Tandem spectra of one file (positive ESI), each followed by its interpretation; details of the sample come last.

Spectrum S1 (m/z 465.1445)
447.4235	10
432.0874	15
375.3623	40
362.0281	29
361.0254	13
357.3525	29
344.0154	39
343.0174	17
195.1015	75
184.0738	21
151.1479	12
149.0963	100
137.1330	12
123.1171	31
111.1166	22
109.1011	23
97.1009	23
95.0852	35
Low-mass fragments fit 151.1479 C11H19+, 149.0963 C10H13O+, 137.1330 C10H17+, 123.1171 C9H15+, 111.1166 C8H15+, 109.1011 C8H13+, 97.1009 C7H13+, 95.0852 C7H11+. RT 3031 s.

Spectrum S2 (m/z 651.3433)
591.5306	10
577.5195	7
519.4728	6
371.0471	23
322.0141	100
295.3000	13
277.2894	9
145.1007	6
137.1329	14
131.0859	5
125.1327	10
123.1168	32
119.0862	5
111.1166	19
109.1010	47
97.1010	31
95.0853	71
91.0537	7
Tentative formulas, best first: C40H47N2O6+ (84% of fragment height). Low-mass fragments fit 145.1007 C11H13+, 137.1329 C10H17+, 131.0859 C10H11+, 125.1327 C9H17+, 123.1168 C9H15+, 119.0862 C9H11+, 111.1166 C8H15+, 109.1010 C8H13+, 97.1010 C7H13+, 95.0853 C7H11+, 91.0537 C7H7+. RT 3092 s.

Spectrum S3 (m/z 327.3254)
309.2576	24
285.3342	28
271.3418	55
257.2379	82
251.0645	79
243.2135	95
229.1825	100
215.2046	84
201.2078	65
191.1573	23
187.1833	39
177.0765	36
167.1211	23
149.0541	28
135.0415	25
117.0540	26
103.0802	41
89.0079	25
Composition C21H43O2+; not identified further. This scan alone may not settle the call. Some main peaks are unassigned, so the spectrum may be mixed. RT 3128 s.

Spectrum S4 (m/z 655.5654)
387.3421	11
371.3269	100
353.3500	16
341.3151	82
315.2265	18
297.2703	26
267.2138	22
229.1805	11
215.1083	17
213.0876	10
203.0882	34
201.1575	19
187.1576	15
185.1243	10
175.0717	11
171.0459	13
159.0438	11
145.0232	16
Composition C43H75O4+; not identified further. This scan alone may not settle the call. Some main peaks are unassigned, so the spectrum may be mixed. RT 3153 s.

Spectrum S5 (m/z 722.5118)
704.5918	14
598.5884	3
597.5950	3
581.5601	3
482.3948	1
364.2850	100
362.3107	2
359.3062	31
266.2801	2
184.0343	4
Composition C41H73NO7P+; not identified further. This scan alone may not settle the call. Confidence 0.98. RT 3186 s.
Fragment ions: m/z 364.2850 C22H38NO3+

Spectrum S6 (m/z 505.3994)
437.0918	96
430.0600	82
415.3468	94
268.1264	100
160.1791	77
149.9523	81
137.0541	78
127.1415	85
Ion formula probably C30H53N2O4+. This scan alone may not settle the call. RT 3120 s.

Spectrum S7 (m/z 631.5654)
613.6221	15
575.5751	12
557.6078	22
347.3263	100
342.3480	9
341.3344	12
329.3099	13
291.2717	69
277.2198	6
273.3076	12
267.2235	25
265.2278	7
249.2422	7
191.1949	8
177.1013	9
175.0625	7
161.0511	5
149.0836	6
Ion formula probably C41H75O4+. Some main peaks are unassigned, so the spectrum may be mixed. RT 3194 s.

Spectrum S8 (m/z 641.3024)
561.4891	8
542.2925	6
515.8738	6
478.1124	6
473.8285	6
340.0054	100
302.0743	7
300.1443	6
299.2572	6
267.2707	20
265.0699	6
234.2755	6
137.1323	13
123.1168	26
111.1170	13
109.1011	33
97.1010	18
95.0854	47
Low-mass fragments fit 137.1323 C10H17+, 123.1168 C9H15+, 111.1170 C8H15+, 109.1011 C8H13+, 97.1010 C7H13+, 95.0854 C7H11+. RT 3172 s.

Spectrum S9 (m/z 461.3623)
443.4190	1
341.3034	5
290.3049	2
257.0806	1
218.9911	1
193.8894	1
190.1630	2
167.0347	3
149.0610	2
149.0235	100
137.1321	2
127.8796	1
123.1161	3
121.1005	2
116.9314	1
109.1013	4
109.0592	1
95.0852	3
[M+H]+ of C29H48O4; a weak lead is 1-O-decyl 2-O-(9-methyldecyl) benzene-1,2-dicarboxylate, CCCCCCCCCCOC(=O)c1ccccc1C(=O)OCCCCCCCCC(C)C or something close to it. Class: Benzene and substituted derivatives. Confidence 0.52. RT 3073 s.
Structure candidates for C29H48O4 [M+H]+, most likely first: 1-O-decyl 2-O-undecyl benzene-1,2-dicarboxylate, CCCCCCCCCCCOC(=O)c1ccccc1C(=O)OCCCCCCCCCC: 0.25 | CCCCCCCCCCCCCCOC(=O)c1ccccc1C(=O)OC(C(C)C)C(C)C: 0.04 | 2-O-heptan-2-yl 1-O-tetradecyl benzene-1,2-dicarboxylate, CCCCCCCCCCCCCCOC(=O)c1ccccc1C(=O)OC(C)CCCCC: 0.03 | 1-O-decyl 2-O-(9-methyldecyl) benzene-1,2-dicarboxylate, CCCCCCCCCCOC(=O)c1ccccc1C(=O)OCCCCCCCCC(C)C: 0.03 | other: 0.65
Fragment ions: m/z 149.0235 C8H5O3+

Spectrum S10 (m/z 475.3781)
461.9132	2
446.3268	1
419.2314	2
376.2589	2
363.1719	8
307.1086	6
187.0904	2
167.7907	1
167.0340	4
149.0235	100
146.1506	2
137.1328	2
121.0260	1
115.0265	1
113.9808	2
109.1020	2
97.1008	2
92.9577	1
Ion formula probably C30H51O4+. This scan alone may not settle the call. Confidence 0.73. RT 3029 s.
Structure candidates for C30H50O4 [M+H]+, most likely first: Diundecyl phthalate, CCCCCCCCCCCOC(=O)c1ccccc1C(=O)OCCCCCCCCCCC: 0.19 | bis(9-methyldecyl) benzene-1,2-dicarboxylate, CC(C)CCCCCCCCOC(=O)c1ccccc1C(=O)OCCCCCCCCC(C)C: 0.04 | other: 0.77
Fragment ions: m/z 149.0235 C8H5O3+

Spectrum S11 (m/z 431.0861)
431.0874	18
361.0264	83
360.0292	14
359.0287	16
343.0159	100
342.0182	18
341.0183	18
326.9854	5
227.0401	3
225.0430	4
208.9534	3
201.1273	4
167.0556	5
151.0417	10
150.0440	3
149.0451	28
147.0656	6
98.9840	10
Reads as metal adduct ion. Confidence 0.54. RT 3023 s.

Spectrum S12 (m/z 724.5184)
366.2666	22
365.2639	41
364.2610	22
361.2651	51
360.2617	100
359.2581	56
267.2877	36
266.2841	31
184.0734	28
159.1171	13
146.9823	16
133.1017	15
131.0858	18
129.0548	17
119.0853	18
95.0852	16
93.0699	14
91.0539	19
Ion formula probably C41H73NO7P+. The selected precursor is its M+2 isotope peak. Confidence 0.84. RT 3194 s.

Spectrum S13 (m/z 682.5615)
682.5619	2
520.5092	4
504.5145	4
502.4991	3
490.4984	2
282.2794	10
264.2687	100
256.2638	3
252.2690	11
Likely the lipid HexCer 34:1;O2 (C40H77NO8, [M+H-H2O]+). Confidence 0.81. RT 3132 s.
Fragment ions: m/z 252.2690 C17H34N+ | m/z 264.2687 C18H34N+ | m/z 282.2794 C18H36NO+ | m/z 504.5145 C34H66NO+ | m/z 520.5092 C34H66NO2+ | m/z 682.5619 C40H76NO7+ (precursor)

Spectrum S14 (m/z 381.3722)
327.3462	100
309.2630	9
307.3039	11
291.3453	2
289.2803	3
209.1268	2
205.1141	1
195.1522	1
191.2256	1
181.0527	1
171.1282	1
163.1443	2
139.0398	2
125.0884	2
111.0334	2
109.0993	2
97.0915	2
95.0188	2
Composition C25H49O2+; not identified further. This scan alone may not settle the call. RT 3125 s.

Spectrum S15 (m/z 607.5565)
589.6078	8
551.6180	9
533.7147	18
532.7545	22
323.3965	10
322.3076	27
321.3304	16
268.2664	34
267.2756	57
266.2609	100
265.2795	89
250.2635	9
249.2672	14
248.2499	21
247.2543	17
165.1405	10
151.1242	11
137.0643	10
Ion formula probably C39H73O4+. The selected precursor is its M+2 isotope peak. RT 3162 s.

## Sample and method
Sample origin: Homo sapiens
Mass spectrometer: LTQ Orbitrap Velos
This injection: time: 18 hours; material: Calu-3 2B4 cells; treatment: icMERS-CoV infection; method: lipidomics, positive mode
Project: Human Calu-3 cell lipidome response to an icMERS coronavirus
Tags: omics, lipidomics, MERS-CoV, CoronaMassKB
